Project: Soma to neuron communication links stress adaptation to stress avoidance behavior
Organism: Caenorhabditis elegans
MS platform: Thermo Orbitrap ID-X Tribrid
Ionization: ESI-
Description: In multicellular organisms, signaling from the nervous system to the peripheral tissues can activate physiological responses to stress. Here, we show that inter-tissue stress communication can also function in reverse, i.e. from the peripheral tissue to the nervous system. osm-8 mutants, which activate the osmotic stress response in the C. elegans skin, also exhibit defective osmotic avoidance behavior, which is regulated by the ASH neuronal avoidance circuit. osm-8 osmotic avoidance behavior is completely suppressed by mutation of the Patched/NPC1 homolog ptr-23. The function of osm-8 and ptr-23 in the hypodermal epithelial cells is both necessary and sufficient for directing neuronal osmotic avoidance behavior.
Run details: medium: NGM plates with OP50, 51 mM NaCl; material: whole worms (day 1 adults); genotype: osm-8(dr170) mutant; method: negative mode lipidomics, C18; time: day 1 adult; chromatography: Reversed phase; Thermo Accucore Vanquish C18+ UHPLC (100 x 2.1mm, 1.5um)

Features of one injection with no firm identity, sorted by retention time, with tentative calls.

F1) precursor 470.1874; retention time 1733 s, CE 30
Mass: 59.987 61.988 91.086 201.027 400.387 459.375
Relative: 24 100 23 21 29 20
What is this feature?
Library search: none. Formula candidates: C18H32NO13- 0.29.

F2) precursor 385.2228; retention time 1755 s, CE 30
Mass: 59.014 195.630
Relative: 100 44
ann: [C2H3O2-] -
Which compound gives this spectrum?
Composition C20H33O7-; not identified further. This ion alone may not settle the call. The spectrum may be mixed.

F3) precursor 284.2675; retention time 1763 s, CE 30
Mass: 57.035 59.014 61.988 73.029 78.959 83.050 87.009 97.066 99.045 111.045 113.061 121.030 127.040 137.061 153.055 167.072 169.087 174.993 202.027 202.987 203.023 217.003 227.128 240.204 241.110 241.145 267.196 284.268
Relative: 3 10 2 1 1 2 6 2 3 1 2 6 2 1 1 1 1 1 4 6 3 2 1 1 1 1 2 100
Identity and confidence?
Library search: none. No confident formula.

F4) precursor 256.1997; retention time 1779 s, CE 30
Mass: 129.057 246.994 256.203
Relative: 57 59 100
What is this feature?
Tentative composition C15H27O3-. The selected precursor is its M+1 isotope peak. The spectrum may be mixed.

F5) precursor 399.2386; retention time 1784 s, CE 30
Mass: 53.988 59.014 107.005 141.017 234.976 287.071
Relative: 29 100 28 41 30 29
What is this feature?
Tentative composition C21H35O7-. A better scan would help confirm this. Some main peaks are unassigned, so the spectrum may be mixed. The spectrum may be mixed.

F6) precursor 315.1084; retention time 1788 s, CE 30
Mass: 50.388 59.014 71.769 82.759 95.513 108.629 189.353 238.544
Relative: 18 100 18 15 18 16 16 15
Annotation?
Composition C14H19O8-; not identified further. A better scan would help confirm this. The spectrum may be mixed.
